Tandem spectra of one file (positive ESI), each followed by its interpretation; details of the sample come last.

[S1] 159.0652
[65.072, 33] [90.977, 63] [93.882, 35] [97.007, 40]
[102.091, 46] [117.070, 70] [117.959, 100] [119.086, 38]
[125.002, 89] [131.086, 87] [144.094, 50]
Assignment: Reads as inorganic or metal-containing ion. This scan alone may not settle the call. Eluted at 265 s.

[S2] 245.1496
[57.070, 8] [C4H9+] [61.040, 72] [69.070, 53] [C5H9+] [71.086, 14] [C5H11+]
[86.096, 7] [C5H12N+] [87.019, 7] [C2H3N2O2+] [87.081, 5] [C5H11O+] [111.117, 38] [C8H15+]
[139.112, 100] [C9H15O+] [140.115, 5] [156.138, 21] [C9H18NO+ loss of C2H3NO3] [157.122, 20] [C9H17O2+ loss of C2H4N2O2]
[182.118, 2] [199.144, 8] [C10H19N2O2+ loss of CH2O2] [203.127, 4] [227.139, 10] [C11H19N2O3+ loss of H2O]
[245.151, 6] [precursor]
Assignment: [M+H]+ of C11H20N2O4; best candidate, uncertain: 2-(carbamoylcarbamoyl)-2-ethyl-3-methylhexanoic acid, CCCC(C)C(CC)(C(=O)O)C(=O)NC(N)=O. Eluted at 252 s.
Possible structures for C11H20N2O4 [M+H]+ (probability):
2-(carbamoylcarbamoyl)-2-ethyl-3-methylhexanoic acid, CCCC(C)C(CC)(C(=O)O)C(=O)NC(N)=O 0.67
something else 0.33

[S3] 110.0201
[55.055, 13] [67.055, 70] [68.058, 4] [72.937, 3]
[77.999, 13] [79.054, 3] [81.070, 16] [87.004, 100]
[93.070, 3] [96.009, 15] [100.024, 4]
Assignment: Probably not a sample metabolite as such: magnesium adduct ion, MgC2H4N3O+. This scan alone may not settle the call. Eluted at 249 s.

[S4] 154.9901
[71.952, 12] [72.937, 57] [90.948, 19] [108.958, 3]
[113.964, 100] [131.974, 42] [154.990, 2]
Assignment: Reads as inorganic or metal-containing ion. Eluted at 264 s.

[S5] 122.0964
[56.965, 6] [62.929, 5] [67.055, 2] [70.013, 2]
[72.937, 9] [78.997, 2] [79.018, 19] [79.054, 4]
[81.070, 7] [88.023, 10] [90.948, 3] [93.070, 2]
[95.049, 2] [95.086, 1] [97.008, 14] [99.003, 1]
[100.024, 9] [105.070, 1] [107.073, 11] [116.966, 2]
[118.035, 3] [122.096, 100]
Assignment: Composition C8H12N+; not identified further. Eluted at 246 s.

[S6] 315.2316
[81.070, 7] [C6H9+] [95.085, 8] [C7H11+] [109.101, 8] [C8H13+] [119.086, 8] [C9H11+]
[128.087, 5] [135.117, 10] [C10H15+] [138.029, 6] [147.117, 9] [C11H15+]
[159.117, 6] [C12H15+] [161.132, 6] [C12H17+] [167.939, 5] [185.132, 6] [C14H17+]
[264.118, 6] [279.209, 11] [297.221, 18] [C21H29O+ loss of H2O] [315.232, 100] [precursor]
Assignment: Composition C21H31O2+; not identified further. Class: Steroids and steroid derivatives. Eluted at 261 s.
Possible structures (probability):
oxymetholone, CC12CC(=CO)C(=O)CC1CCC1C2CCC2(C)C1CCC2(C)O as [M+H-H2O]+ 0.23
CC12CCC3C(CC=C4C5CC=CC43CCC5O)C1CCC2O as [M+H]+ 0.10
3alpha-Hydroxytibolone, C#CC1(O)CCC2C3C(C)CC4=C(CCC(O)C4)C3CCC21C as [M+H]+ 0.06
CC(=O)C1=CCC2C3CCC4CC5OC5CC4(C)C3CCC12C as [M+H]+ 0.04
something else 0.57

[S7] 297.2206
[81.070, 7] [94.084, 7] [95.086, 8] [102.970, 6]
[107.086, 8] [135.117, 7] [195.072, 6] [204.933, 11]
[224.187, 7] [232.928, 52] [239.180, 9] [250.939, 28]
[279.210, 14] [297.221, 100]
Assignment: Composition C21H29O+; not identified further. This scan alone may not settle the call. Eluted at 260 s.

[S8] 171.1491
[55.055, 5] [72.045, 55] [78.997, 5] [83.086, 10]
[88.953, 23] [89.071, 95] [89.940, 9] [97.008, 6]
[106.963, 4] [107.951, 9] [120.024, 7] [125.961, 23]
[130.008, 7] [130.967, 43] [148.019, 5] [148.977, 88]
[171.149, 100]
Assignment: [M+H]+ of C9H18N2O; best candidate, uncertain: 3-Cyclohexyl-1,1-dimethylurea, CN(C)C(=O)NC1CCCCC1. Eluted at 262 s.

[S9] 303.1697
[124.076, 4] [C7H10NO+] [148.076, 4] [C9H10NO+] [166.086, 16] [C9H12NO2+] [180.102, 8] [C10H14NO2+]
[182.864, 4] [243.149, 100] [C15H19N2O+ loss of C2H4O2] [303.170, 78] [precursor]
Assignment: Tentatively CCC1=C(C)C(=O)NC1=Cc1[nH]c(C)c(CCC(=O)O)c1C or a related isomer (C17H22N2O3, [M+H]+). Class: Tetrapyrroles and derivatives. Eluted at 273 s.
Possible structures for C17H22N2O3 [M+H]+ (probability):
CCC1=C(C)C(=O)NC1=Cc1[nH]c(C)c(CCC(=O)O)c1C 0.29
CCC1=C(CC)C(=Cc2[nH]cc(CCC(=O)O)c2C)NC1=O 0.05
CCC1=C(C)C(=O)NC1=Cc1cc(C)c(CCCC(=O)O)[nH]1 0.04
something else 0.62

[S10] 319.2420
[81.070, 4] [C6H9+] [95.086, 5] [C7H11+] [105.070, 2] [C8H9+] [107.085, 4] [C8H11+]
[109.101, 5] [C8H13+] [119.085, 3] [C9H11+] [135.117, 4] [C10H15+] [157.101, 5] [C12H13+]
[159.117, 12] [C12H15+] [169.100, 3] [C13H13+] [171.116, 3] [C13H15+] [173.132, 3] [C13H17+]
[185.133, 4] [C14H17+] [195.118, 4] [C15H15+] [197.133, 3] [C15H17+] [209.133, 14] [C16H17+]
[211.148, 12] [C16H19+] [223.149, 14] [C17H19+ loss of C7H12] [237.165, 5] [C18H21+ loss of C6H10] [263.179, 12] [C20H23+ loss of C4H8]
[277.195, 3] [C21H25+ loss of C3H6] [319.242, 100] [precursor]
Assignment: Ion formula probably C24H31+. Eluted at 270 s.

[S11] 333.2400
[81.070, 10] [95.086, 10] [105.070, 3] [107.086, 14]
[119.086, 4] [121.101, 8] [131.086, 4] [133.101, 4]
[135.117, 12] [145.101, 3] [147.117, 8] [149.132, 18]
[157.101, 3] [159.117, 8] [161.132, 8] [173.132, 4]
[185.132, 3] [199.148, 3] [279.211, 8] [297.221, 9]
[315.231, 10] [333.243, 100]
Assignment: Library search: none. Tentative formulas, best first: C19H34NaO3+ (score 0.13, explains 76%). Neutral losses: H2O to 315.231. By mass alone: 173.132 C13H17+, 149.132 C11H17+, 135.117 C10H15+, 133.101 C10H13+, 131.086 C10H11+, 121.101 C9H13+, 119.086 C9H11+, 107.086 C8H11+, 105.070 C8H9+, 95.086 C7H11+, 81.070 C6H9+. Eluted at 253 s.

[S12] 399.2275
[107.049, 24] [C7H7O+] [108.081, 16] [C7H10N+] [126.092, 4] [C7H12NO+] [150.091, 16] [C9H12NO+]
[168.102, 100] [C9H14NO2+] [169.106, 4] [180.102, 4] [214.122, 12] [C14H16NO+]
[256.133, 2] [274.144, 47] [C16H20NO3+] [275.146, 4] [275.174, 16]
[293.186, 29] [C16H25N2O3+] [294.190, 2] [339.208, 4] [C21H27N2O2+ loss of C2H4O2] [399.223, 7] [precursor]
Assignment: Ion C23H31N2O4+, likely [M+H]+ of C23H30N2O4; structure open. Eluted at 276 s.

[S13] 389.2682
[81.070, 14] [C6H9+] [95.085, 31] [C7H11+] [107.086, 17] [C8H11+] [119.086, 17] [C9H11+]
[131.086, 13] [C10H11+] [133.101, 18] [C10H13+] [145.101, 15] [C11H13+] [159.117, 14] [C12H15+]
[185.132, 14] [C14H17+] [197.133, 13] [C15H17+] [199.149, 13] [C15H19+] [211.149, 29] [C16H19+]
[229.159, 22] [C16H21O+] [247.170, 19] [C16H23O2+] [261.186, 15] [C17H25O2+] [311.200, 16] [C21H27O2+ loss of C3H10O2]
[317.226, 17] [C24H29+ loss of H8O4] [335.237, 36] [C24H31O+ loss of 3 H2O] [353.248, 100] [C24H33O2+ loss of 2 H2O] [354.252, 17]
[371.259, 59] [C24H35O3+ loss of H2O] [389.270, 35] [precursor]
Assignment: Likely CC(CCC(=O)O)C1CCC2C3C(O)C(O)C4CC(O)CCC4(C)C3CC(O)C12C or a close isomer (C24H40O6, [M+H-2H2O]+). Class: Steroids and steroid derivatives. Eluted at 257 s.
Possible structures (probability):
3beta,7alpha,12alpha-Trihydroxychol-5-en-24-oic Acid, CC(CCC(=O)O)C1CCC2C3C(O)C=C4CC(O)CCC4(C)C3CC(O)C12C as [M+H-H2O]+ 0.11
CC(CCC(=O)O)C1CCC2C3C(O)C(O)C4CC(O)CCC4(C)C3CC(O)C12C as [M+H-2H2O]+ 0.05
CC(CCC(=O)O)C1CCC2C3C(=O)C(O)C4CC(O)CCC4(C)C3CCC12C as [M+H-H2O]+ 0.04
something else 0.80

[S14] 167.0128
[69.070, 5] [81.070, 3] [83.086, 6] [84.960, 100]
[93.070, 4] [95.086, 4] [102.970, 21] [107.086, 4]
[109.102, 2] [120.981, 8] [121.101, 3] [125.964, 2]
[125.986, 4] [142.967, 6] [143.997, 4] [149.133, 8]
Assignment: Probably not a sample metabolite as such: calcium adduct ion, CaC5H7N2O2+. Eluted at 265 s.

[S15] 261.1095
[69.911, 4] [95.086, 7] [C7H11+] [121.101, 6] [C9H13+] [124.059, 5]
[131.085, 5] [C10H11+] [147.080, 11] [C10H11O+] [243.138, 8] [261.109, 100] [precursor]
Assignment: Ion C13H18NaO4+, likely [M+Na]+ of C13H18O4; structure open. This scan alone may not settle the call. Eluted at 261 s.

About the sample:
Organism or sample type: Rattus
Instrument: Q Exactive
Preparation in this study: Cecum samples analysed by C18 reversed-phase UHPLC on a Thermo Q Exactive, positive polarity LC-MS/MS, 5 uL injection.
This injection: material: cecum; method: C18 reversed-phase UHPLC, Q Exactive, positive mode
Title: SEED - Rat Cecum
